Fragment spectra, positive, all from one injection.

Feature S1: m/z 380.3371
56.031 51
68.096 47
71.086 83 C5H11+
89.060 960
107.071 79 C4H11O3+
133.086 346
177.112 114
195.123 999 C8H19O5+
315.930 61
363.310 171 C20H43O5+
What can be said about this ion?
Tentatively 3,6,9,12-Tetraoxatetracosan-1-ol, CCCCCCCCCCCCOCCOCCOCCOCCO or a related isomer (C20H42O5, [M+NH4]+). Likely class: Organooxygen compounds. (p = 0.68). RT = 324 s.
Ranked candidates for C20H42O5 [M+NH4]+: 3,6,9,12-Tetraoxatetracosan-1-ol, CCCCCCCCCCCCOCCOCCOCCOCCO, p=68% | 2-[2-[2-(2-dodecan-2-yloxyethoxy)ethoxy]ethoxy]ethanol, CCCCCCCCCCC(C)OCCOCCOCCOCCO, p=9% | 2-[2-[2-(2-dodecan-3-yloxyethoxy)ethoxy]ethoxy]ethanol, CCCCCCCCCC(CC)OCCOCCOCCOCCO, p=6% | something else, p=17%

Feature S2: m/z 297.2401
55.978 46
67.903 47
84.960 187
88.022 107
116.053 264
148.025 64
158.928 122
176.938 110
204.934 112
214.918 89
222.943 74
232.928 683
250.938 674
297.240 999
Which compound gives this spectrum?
Reads as inorganic or metal-containing ion. (p = 0.80). RT = 331 s

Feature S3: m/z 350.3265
57.071 474 C4H9+
71.086 421 C5H11+
80.952 59
85.102 242 C6H13+
89.060 787
90.977 226
96.874 60
97.086 70
125.945 61
133.086 208
151.096 999 C6H15O4+
167.186 60
333.299 291 C19H41O4+
What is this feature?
Tentatively 2-[2-(2-tridecoxyethoxy)ethoxy]ethanol, CCCCCCCCCCCCCOCCOCCOCCO or a related isomer (C19H40O4, [M+NH4]+). Likely class: Organooxygen compounds. (p = 0.57). RT = 331 s.
Ranked candidates for C19H40O4 [M+NH4]+: 2-[2-(2-tridecoxyethoxy)ethoxy]ethanol, CCCCCCCCCCCCCOCCOCCOCCO, p=57% | 2-[2-[2-(11-methyldodecoxy)ethoxy]ethoxy]ethanol, CC(C)CCCCCCCCCCOCCOCCOCCO, p=7% | something else, p=36%

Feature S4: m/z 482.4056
57.071 173 C4H9+
71.086 122 C5H11+
85.102 104 C6H13+
87.045 23
89.060 999
107.071 31
130.159 31
133.086 461
177.112 150
183.211 30
195.123 26
239.149 23
283.175 617 C12H27O7+
465.379 368 C25H53O7+
482.405 127 C25H56NO7+ (precursor)
Best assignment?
Ion C25H56NO7+, likely [M+NH4]+ of C25H52O7; structure open. Likely class: Organooxygen compounds. (p = 0.89). RT = 342 s.
Ranked candidates for C25H52O7 [M+NH4]+: CCCCCCCCCCCCCOCCOCCOCCOCCOCCOCCO, p=28% | CCCCCCCCCCCC(C)OCCOCCOCCOCCOCCOCCO (in silico), p=6% | something else, p=66%

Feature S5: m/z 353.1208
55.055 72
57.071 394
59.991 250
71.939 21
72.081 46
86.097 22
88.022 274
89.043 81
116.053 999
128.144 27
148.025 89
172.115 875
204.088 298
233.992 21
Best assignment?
Unassigned. RT = 343 s

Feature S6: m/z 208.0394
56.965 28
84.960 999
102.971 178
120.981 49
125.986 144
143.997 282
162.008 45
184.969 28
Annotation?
Reads as calcium adduct ion (CaC7H10N3O2+). (p = 0.80). RT = 355 s

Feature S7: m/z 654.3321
57.071 267 C4H9+
57.889 30
66.068 35
83.050 153 C5H7O+
147.117 169 C11H15+
173.976 44
234.283 37
239.047 91
337.024 469 C11H15O8P2+
375.253 41 C23H35O4+
393.086 155 C15H23O8P2+
469.116 104
476.141 39
525.180 306 C25H35O8P2+
581.243 749 C29H43O8P2+
637.305 999 C33H51O8P2+
What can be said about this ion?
Tentatively CC(C)(C)c1ccc(OP2(=O)OCC3(CO2)COP(=O)(Oc2ccc(C(C)(C)C)cc2C(C)(C)C)OC3)c(C(C)(C)C)c1 (C33H50O8P2, [M+NH4]+). Likely class: Organic phosphoric acids and derivatives. (p = 0.65). RT = 361 s.
Ranked candidates for C33H50O8P2 [M+NH4]+: CC(C)(C)c1ccc(OP2(=O)OCC3(CO2)COP(=O)(Oc2ccc(C(C)(C)C)cc2C(C)(C)C)OC3)c(C(C)(C)C)c1, p=65% | something else, p=35%

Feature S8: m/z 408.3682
57.071 76 C4H9+
63.916 43
71.086 64 C5H11+
80.012 43
89.060 876
107.071 48 C4H11O3+
130.975 48
133.086 340
151.096 71 C6H15O4+
155.897 46
177.113 55
195.123 999 C8H19O5+
257.119 44
352.873 49
391.341 98 C22H47O5+
Which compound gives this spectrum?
Ion C22H50NO5+, likely [M+NH4]+ of C22H46O5; structure open. Likely class: Organooxygen compounds. (p = 0.83). RT = 363 s.
Ranked candidates for C22H46O5 [M+NH4]+: 2-[2-[2-(2-tetradecoxyethoxy)ethoxy]ethoxy]ethanol, CCCCCCCCCCCCCCOCCOCCOCCOCCO, p=30% | CCCCCCCCCCCCC(C)OCCOCCOCCOCCO (in silico), p=3% | something else, p=67%

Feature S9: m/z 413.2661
169.005 50
189.016 58 C8H6NaO4+
301.141 136 C16H22NaO4+
413.267 999 C24H38NaO4+ (precursor)
Annotation?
Ion C24H38NaO4+, likely [M+Na]+ of C24H38O4; structure open. Likely class: Benzene and substituted derivatives. (p = 0.76). RT = 364 s.
Ranked candidates for C24H38O4 [M+Na]+: Dioctyl Phthalate, CCCCCCCCOC(=O)c1ccccc1C(=O)OCCCCCCCC, p=26% | Diisooctyl phthalate, CC(C)CCCCCOC(=O)c1ccccc1C(=O)OCCCCCC(C)C, p=21% | CCCCCCC(C)OC(=O)c1ccccc1C(=O)OC(C)CCCCCC, p=6% | something else, p=47%

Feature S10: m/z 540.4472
57.071 42 C4H9+
87.044 37
89.060 999
91.970 79
124.064 36
133.086 613
177.112 117
327.201 541 C14H31O8+
414.268 44
540.446 182 C28H62NO8+ (precursor)
Which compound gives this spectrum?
Tentatively CCCCCCCCCCCCCCOCCOCCOCCOCCOCCOCCOCCO or a related isomer (C28H58O8, [M+NH4]+). Likely class: Organooxygen compounds. (p = 0.61). RT = 365 s.
Ranked candidates for C28H58O8 [M+NH4]+: CCCCCCCCCCCCCCOCCOCCOCCOCCOCCOCCOCCO, p=61% | something else, p=39%

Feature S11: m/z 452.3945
57.071 32
71.086 32
89.060 999
107.071 37
133.086 516
151.097 38
177.112 81
195.123 34
239.148 825 C10H23O6+
435.369 71 C24H51O6+
What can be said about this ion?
Likely CCCCCCCCCCCCCCOCCOCCOCCOCCOCCO or a close isomer (C24H50O6, [M+NH4]+). Likely class: Organooxygen compounds. (p = 0.75). RT = 365 s.
Ranked candidates for C24H50O6 [M+NH4]+: CCCCCCCCCCCCCCOCCOCCOCCOCCOCCO, p=75% | something else, p=25%

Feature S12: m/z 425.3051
55.055 46 C4H7+
67.055 98 C5H7+
69.071 162 C5H9+
79.055 88 C6H7+
81.071 999 C6H9+
83.086 75 C6H11+
90.977 88
93.071 148 C7H9+
95.086 534 C7H11+
105.070 39
107.086 134 C8H11+
108.083 33
109.101 209 C8H13+
117.071 36
121.101 140 C9H13+
122.153 37
123.117 129 C9H15+
135.117 86 C10H15+
137.132 93 C10H17+
141.054 50
149.133 147 C11H17+
163.149 41 C12H19+
167.070 745 C9H11O3+
177.973 35
191.071 41 C11H11O3+
194.047 43
207.101 95 C12H15O3+
215.106 48 C14H15O2+
221.116 45
275.163 43
288.922 56
401.002 44
405.361 49
405.430 40
425.303 97 C28H41O3+ (precursor)
Annotation?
Ion C28H41O3+, likely [M+H]+ of C28H40O3; structure open. Likely class: Prenol lipids. (p = 0.89). RT = 411 s.
Ranked candidates for C28H40O3 [M+H]+: COC1=CC(=O)C(C)=C(CC=C(C)CCC=C(C)CCC=C(C)CCC=C(C)C)C1=O, p=45% | COC1=CC(=O)C(CC=C(C)CCC=C(C)CCC=C(C)CCC=C(C)C)=C(C)C1=O (in silico), p=3% | something else, p=52%

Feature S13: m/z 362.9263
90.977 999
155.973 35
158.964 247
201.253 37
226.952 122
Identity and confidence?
Reads as inorganic or metal-containing ion. (p = 0.80). RT = 414 s

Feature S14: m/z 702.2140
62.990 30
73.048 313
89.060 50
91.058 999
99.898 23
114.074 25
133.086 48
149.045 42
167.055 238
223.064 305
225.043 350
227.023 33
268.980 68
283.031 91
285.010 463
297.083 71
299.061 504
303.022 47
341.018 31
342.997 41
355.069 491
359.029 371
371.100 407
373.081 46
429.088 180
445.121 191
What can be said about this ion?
Reads as siloxane background ion. (p = 0.95). RT = 426 s

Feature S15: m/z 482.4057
62.927 47
71.086 76 C5H11+
80.921 47
89.060 999
103.049 58
107.071 56 C4H11O3+
133.086 494
177.112 149
282.754 57
283.175 709 C12H27O7+
441.296 389
465.380 72 C25H53O7+
482.403 138 C25H56NO7+ (precursor)
Identity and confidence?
Ion C25H56NO7+, likely [M+NH4]+ of C25H52O7; structure open. Likely class: Organooxygen compounds. (p = 0.90). RT = 445 s.
Ranked candidates for C25H52O7 [M+NH4]+: CCCCCCCCCCCCCOCCOCCOCCOCCOCCOCCO, p=28% | CCCCCCCCCCCC(C)OCCOCCOCCOCCOCCOCCO (in silico), p=6% | something else, p=66%

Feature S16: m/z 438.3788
68.913 32
71.086 48 C5H11+
89.060 999
89.949 38
133.086 485
151.097 64 C6H15O4+
177.112 50
195.124 44 C8H19O5+
239.148 990 C10H23O6+
267.287 38
421.352 134 C23H49O6+
What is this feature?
Ion C23H52NO6+, likely [M+NH4]+ of C23H48O6; structure open. Likely class: Organooxygen compounds. (p = 0.89). RT = 456 s.
Ranked candidates for C23H48O6 [M+NH4]+: 2-[2-[2-[2-(2-tridecoxyethoxy)ethoxy]ethoxy]ethoxy]ethanol, CCCCCCCCCCCCCOCCOCCOCCOCCOCCO, p=13% | CCCCCCCCCCCC(C)OCCOCCOCCOCCOCCO (in silico), p=8% | CCCCCCCC(CCCCC)OCCOCCOCCOCCOCCO, p=3% | something else, p=76%

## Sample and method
Acquired on: LTQ Orbitrap
Sample: run type: blank; method: LTQ Orbitrap, LC-MS/MS
Dataset: MSMS-Chooser-[PF076-STDS-01]
Accession: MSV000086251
